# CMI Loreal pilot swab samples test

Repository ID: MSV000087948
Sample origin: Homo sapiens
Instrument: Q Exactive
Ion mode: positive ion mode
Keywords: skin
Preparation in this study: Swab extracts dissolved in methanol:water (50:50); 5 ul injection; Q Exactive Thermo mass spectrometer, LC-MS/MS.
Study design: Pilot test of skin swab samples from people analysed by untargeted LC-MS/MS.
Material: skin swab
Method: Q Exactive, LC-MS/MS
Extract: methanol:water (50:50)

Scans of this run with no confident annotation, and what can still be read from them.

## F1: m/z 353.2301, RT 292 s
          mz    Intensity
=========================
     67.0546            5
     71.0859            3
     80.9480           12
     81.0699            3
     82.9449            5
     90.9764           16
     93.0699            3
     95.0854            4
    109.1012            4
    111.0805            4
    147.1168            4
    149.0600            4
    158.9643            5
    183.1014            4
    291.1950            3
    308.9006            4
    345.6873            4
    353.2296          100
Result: Tentative composition C18H34NaO5+. Another ion of the same compound would help confirm this.

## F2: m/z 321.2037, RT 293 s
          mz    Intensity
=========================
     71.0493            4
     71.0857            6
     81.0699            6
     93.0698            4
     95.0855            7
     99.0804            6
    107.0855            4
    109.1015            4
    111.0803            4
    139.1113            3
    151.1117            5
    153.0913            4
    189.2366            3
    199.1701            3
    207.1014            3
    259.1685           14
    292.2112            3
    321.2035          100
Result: Ion C17H30NaO4+, likely [M+Na]+ of C17H30O4; structure open. Another ion of the same compound would help confirm this.
Assigned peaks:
71.0493: C4H7O+
71.0857: C5H11+
81.0699: C6H9+
93.0698: C7H9+
95.0855: C7H11+
99.0804: C6H11O+
107.0855: C8H11+
109.1015: C8H13+
111.0803: C7H11O+
139.1113: C9H15O+
151.1117: C10H15O+
153.0913: C9H13O2+
199.1701: C12H23O2+
321.2035: C17H30NaO4+ (precursor)

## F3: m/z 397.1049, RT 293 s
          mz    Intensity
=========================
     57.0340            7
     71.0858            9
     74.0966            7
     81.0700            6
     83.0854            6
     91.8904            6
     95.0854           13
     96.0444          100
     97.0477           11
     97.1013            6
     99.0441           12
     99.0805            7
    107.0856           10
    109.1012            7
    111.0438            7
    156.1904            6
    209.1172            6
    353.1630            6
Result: Tentative composition C20H22KO6+.

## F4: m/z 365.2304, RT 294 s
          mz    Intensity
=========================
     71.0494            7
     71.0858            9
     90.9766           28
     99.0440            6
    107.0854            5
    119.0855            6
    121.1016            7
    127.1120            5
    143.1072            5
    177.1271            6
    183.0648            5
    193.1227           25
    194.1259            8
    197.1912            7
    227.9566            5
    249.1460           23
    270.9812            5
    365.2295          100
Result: Low-mass fragments fit 143.1072 C8H15O2+, 127.1120 C8H15O+, 121.1016 C9H13+, 119.0855 C9H11+, 107.0854 C8H11+, 99.0440 C5H7O2+, 71.0858 C5H11+, 71.0494 C4H7O+.

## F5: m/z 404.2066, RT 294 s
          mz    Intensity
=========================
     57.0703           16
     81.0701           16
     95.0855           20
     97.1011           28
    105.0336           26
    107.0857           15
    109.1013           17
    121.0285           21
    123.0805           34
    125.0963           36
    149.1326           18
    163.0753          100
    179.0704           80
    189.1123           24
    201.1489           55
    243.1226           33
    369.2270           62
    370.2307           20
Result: The ion is C22H30NO6+. A better scan would help confirm this.
Assigned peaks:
57.0703: C4H9+
81.0701: C6H9+
95.0855: C7H11+
97.1011: C7H13+
105.0336: C7H5O+
107.0857: C8H11+
109.1013: C8H13+
121.0285: C7H5O2+
123.0805: C8H11O+
125.0963: C8H13O+
149.1326: C11H17+
163.0753: C10H11O2+
179.0704: C10H11O3+
189.1123: C9H17O4+
201.1489: C11H21O3+
243.1226: C12H19O5+

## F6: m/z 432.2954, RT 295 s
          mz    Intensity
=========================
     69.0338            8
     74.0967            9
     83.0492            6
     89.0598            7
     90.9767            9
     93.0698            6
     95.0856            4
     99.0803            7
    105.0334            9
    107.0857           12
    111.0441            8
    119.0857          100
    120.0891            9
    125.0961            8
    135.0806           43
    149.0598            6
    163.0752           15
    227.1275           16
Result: Tentative composition C22H42NO7+.
Assigned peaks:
69.0338: C4H5O+
83.0492: C5H7O+
89.0598: C4H9O2+
93.0698: C7H9+
95.0856: C7H11+
99.0803: C6H11O+
105.0334: C7H5O+
107.0857: C8H11+
111.0441: C6H7O2+
119.0857: C9H11+
125.0961: C8H13O+
135.0806: C9H11O+
149.0598: C9H9O2+
163.0752: C10H11O2+
227.1275: C12H19O4+

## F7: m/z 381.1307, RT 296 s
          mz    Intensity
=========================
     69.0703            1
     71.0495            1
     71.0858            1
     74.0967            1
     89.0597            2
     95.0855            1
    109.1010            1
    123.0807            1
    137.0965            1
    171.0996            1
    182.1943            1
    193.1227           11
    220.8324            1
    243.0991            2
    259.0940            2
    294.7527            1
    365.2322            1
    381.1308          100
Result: Ion C20H22NaO6+, likely [M+Na]+ of C20H22O6; structure open.
Assigned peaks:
69.0703: C5H9+
71.0495: C4H7O+
71.0858: C5H11+
89.0597: C4H9O2+
95.0855: C7H11+
109.1010: C8H13+
123.0807: C8H11O+
137.0965: C9H13O+
193.1227: C12H17O2+
243.0991: C13H16NaO3+
259.0940: C13H16NaO4+
381.1308: C20H22NaO6+ (precursor)

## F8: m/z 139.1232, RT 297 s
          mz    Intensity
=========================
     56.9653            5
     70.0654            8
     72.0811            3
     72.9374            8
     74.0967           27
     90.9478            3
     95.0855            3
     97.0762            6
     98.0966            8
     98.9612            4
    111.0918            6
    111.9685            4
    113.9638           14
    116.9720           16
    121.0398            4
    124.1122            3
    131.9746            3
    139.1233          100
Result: Tentative composition C8H15N2+. The call may need more than this one scan.

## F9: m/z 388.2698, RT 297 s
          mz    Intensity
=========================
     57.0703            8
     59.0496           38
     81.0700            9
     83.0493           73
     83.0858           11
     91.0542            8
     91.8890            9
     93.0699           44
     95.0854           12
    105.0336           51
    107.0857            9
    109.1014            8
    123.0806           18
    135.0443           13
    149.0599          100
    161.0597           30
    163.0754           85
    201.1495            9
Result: Ion C20H38NO6+, likely [M+NH4]+ of C20H34O6; structure open. A better scan would help confirm this.
Assigned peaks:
57.0703: C4H9+
59.0496: C3H7O+
81.0700: C6H9+
83.0493: C5H7O+
83.0858: C6H11+
91.0542: C7H7+
93.0699: C7H9+
95.0854: C7H11+
105.0336: C7H5O+
107.0857: C8H11+
109.1014: C8H13+
123.0806: C8H11O+
135.0443: C8H7O2+
149.0599: C9H9O2+
161.0597: C10H9O2+
163.0754: C10H11O2+
201.1495: C11H21O3+

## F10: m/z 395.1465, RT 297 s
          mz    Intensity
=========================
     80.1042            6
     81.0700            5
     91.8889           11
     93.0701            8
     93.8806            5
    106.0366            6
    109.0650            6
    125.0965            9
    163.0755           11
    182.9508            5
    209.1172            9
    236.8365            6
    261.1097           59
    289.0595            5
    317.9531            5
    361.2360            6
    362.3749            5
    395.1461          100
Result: Tentative composition C21H24NaO6+. A better scan would help confirm this.
Assigned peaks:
81.0700: C6H9+
93.0701: C7H9+
109.0650: C7H9O+
125.0965: C8H13O+
163.0755: C10H11O2+
209.1172: C12H17O3+
261.1097: C13H18NaO4+
395.1461: C21H24NaO6+ (precursor)

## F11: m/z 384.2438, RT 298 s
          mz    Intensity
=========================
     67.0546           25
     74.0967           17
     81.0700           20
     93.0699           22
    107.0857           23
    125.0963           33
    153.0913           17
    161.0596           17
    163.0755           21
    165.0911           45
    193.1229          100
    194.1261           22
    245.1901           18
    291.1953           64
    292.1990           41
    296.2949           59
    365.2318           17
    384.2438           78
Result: Low-mass fragments fit 165.0911 C10H13O2+, 153.0913 C9H13O2+, 125.0963 C8H13O+, 107.0857 C8H11+, 93.0699 C7H9+, 81.0700 C6H9+, 74.0967 C4H12N+, 67.0546 C5H7+.

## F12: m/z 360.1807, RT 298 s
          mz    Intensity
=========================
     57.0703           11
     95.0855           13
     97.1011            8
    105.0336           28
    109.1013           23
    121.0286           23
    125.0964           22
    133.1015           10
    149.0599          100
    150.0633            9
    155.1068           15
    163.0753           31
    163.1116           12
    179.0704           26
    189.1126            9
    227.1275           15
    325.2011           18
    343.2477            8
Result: Tentative composition C20H26NO5+.
Assigned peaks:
57.0703: C4H9+
95.0855: C7H11+
97.1011: C7H13+
105.0336: C7H5O+
109.1013: C8H13+
121.0286: C7H5O2+
125.0964: C8H13O+
133.1015: C10H13+
149.0599: C9H9O2+
155.1068: C9H15O2+
163.0753: C10H11O2+
163.1116: C11H15O+
179.0704: C10H11O3+
189.1126: C9H17O4+
227.1275: C12H19O4+

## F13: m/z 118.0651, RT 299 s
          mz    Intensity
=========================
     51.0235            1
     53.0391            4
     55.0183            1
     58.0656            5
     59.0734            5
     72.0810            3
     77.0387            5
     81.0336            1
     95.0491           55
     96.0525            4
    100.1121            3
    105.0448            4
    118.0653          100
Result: Tentative composition C8H8N+.

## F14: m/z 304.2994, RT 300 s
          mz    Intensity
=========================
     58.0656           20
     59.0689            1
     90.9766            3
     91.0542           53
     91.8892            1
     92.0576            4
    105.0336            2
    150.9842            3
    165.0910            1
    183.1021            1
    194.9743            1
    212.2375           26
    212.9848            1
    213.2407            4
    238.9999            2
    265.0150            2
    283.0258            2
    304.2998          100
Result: Tentatively Benzododecinium, CCCCCCCCCCCC[N+](C)(C)Cc1ccccc1 or a related isomer (C21H38N, [M]+). The call may need more than this one scan.
Assigned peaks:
58.0656: C3H8N+
91.0542: C7H7+
212.2375: C14H30N+ (loss of C7H8)
304.2998: C21H38N+ (precursor)
Possible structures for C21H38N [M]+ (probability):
Benzododecinium, CCCCCCCCCCCC[N+](C)(C)Cc1ccccc1 (0.55)
not listed (0.45)

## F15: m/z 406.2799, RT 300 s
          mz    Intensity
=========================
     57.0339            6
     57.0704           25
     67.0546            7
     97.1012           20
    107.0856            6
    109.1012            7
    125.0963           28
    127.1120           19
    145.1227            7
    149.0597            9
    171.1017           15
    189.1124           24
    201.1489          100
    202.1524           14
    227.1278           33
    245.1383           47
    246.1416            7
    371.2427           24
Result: Tentative composition C20H40NO7+.
Assigned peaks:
57.0339: C3H5O+
57.0704: C4H9+
67.0546: C5H7+
97.1012: C7H13+
107.0856: C8H11+
109.1012: C8H13+
125.0963: C8H13O+
127.1120: C8H15O+
145.1227: C8H17O2+
149.0597: C9H9O2+
171.1017: C9H15O3+
189.1124: C9H17O4+
201.1489: C11H21O3+
245.1383: C12H21O5+
371.2427: C20H35O6+ (loss of H2O + NH3)

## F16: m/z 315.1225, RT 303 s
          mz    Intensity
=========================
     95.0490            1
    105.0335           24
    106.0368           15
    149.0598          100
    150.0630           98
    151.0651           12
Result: Tentative composition C18H19O5+. Another ion of the same compound would help confirm this. Some main peaks are unassigned, so the spectrum may be mixed.

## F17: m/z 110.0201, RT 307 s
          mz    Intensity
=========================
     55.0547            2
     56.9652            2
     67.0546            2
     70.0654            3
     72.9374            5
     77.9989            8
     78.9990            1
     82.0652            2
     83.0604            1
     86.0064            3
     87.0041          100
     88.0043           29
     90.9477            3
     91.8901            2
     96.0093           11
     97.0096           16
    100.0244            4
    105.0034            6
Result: Likely magnesium adduct ion: MgC2H4N3O+.

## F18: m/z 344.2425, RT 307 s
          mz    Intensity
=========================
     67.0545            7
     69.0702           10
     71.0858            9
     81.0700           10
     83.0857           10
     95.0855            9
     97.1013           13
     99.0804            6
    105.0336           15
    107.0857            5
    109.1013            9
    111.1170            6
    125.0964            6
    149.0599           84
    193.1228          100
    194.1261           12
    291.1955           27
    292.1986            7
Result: Tentative composition C18H34NO5+.
Assigned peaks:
67.0545: C5H7+
69.0702: C5H9+
71.0858: C5H11+
81.0700: C6H9+
83.0857: C6H11+
95.0855: C7H11+
97.1013: C7H13+
99.0804: C6H11O+
105.0336: C7H5O+
107.0857: C8H11+
109.1013: C8H13+
111.1170: C8H15+
125.0964: C8H13O+
149.0599: C9H9O2+
291.1955: C18H27O3+ (loss of 2 H2O + NH3)

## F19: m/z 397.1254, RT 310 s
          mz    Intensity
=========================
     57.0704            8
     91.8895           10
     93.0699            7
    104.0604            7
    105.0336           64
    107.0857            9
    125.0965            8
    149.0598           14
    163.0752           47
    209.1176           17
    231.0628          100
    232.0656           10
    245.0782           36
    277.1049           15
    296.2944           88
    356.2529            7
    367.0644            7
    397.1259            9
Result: Tentative composition C20H22NaO7+. A better scan would help confirm this.
Assigned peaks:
57.0704: C4H9+
93.0699: C7H9+
105.0336: C7H5O+
107.0857: C8H11+
125.0965: C8H13O+
149.0598: C9H9O2+
163.0752: C10H11O2+
209.1176: C12H17O3+
231.0628: C11H12NaO4+
245.0782: C12H14NaO4+
277.1049: C13H18NaO5+
397.1259: C20H22NaO7+ (precursor)

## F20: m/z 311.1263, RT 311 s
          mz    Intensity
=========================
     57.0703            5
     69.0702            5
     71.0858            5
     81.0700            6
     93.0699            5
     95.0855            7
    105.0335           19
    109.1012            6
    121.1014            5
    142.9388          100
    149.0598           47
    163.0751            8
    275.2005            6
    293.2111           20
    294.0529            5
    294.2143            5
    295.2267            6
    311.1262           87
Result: Low-mass fragments fit 109.1012 C8H13+, 95.0855 C7H11+, 93.0699 C7H9+, 81.0700 C6H9+.

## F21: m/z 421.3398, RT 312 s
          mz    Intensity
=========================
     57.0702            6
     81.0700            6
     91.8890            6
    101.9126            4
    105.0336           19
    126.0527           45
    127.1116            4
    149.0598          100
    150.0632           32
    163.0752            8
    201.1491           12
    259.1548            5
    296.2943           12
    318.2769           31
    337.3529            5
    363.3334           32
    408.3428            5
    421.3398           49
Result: Low-mass fragments fit 81.0700 C6H9+, 57.0702 C4H9+.

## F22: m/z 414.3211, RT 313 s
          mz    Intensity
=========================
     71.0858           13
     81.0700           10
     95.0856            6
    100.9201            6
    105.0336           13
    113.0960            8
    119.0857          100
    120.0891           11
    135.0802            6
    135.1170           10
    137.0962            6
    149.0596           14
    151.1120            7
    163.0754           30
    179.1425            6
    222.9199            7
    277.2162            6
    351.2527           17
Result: Tentative composition C23H44NO5+.
Assigned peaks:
71.0858: C5H11+
81.0700: C6H9+
95.0856: C7H11+
105.0336: C7H5O+
113.0960: C7H13O+
119.0857: C9H11+
135.0802: C9H11O+
135.1170: C10H15+
137.0962: C9H13O+
149.0596: C9H9O2+
151.1120: C10H15O+
163.0754: C10H11O2+
179.1425: C12H19O+
351.2527: C21H35O4+ (loss of C2H9NO)

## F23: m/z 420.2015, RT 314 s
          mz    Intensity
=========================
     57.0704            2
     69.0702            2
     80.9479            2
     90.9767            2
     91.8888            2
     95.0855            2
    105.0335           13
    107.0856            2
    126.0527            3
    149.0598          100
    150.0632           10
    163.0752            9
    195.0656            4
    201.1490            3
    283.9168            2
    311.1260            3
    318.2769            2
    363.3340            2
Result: [M+NH4]+ of C22H26O7, probably 2-[2-[2-(2-benzoyloxyethoxy)ethoxy]ethoxy]ethyl benzoate, O=C(OCCOCCOCCOCCOC(=O)c1ccccc1)c1ccccc1. Class: Benzene and substituted derivatives.
Assigned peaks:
105.0335: C7H5O+ benzoyl
149.0598: C9H9O2+
163.0752: C10H11O2+
195.0656: C10H11O4+
Possible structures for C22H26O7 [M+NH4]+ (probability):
2-[2-[2-(2-benzoyloxyethoxy)ethoxy]ethoxy]ethyl benzoate, O=C(OCCOCCOCCOCCOC(=O)c1ccccc1)c1ccccc1 (0.74)
not listed (0.26)

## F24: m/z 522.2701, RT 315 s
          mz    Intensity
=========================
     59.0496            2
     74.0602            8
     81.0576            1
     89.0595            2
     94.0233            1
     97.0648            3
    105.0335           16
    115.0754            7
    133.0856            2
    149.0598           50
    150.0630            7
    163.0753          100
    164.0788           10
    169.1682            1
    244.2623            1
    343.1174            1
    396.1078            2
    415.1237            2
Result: Candidate ion formulas, none certain: C27H40NO9+ (score 0.66, explains 69%). Assuming C27H40NO9+: peaks explained: 163.0753 C10H11O2+, 149.0598 C9H9O2+, 115.0754 C6H11O2+, 105.0335 C7H5O+.

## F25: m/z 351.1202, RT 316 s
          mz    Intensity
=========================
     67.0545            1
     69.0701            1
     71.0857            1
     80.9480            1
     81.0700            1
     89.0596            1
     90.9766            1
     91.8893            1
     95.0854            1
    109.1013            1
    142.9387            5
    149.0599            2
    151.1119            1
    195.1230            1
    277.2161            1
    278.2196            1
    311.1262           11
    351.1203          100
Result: [M+Na]+ of C19H20O5; best candidate, uncertain: 2-(2-benzoyloxyethoxy)ethyl 4-methylbenzoate, Cc1ccc(C(=O)OCCOCCOC(=O)c2ccccc2)cc1. Class: Benzene and substituted derivatives. Another ion of the same compound would help confirm this.
Assigned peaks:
67.0545: C5H7+
69.0701: C5H9+
71.0857: C5H11+
81.0700: C6H9+
95.0854: C7H11+
109.1013: C8H13+
149.0599: C9H9O2+
151.1119: C10H15O+
351.1203: C19H20NaO5+ (precursor)
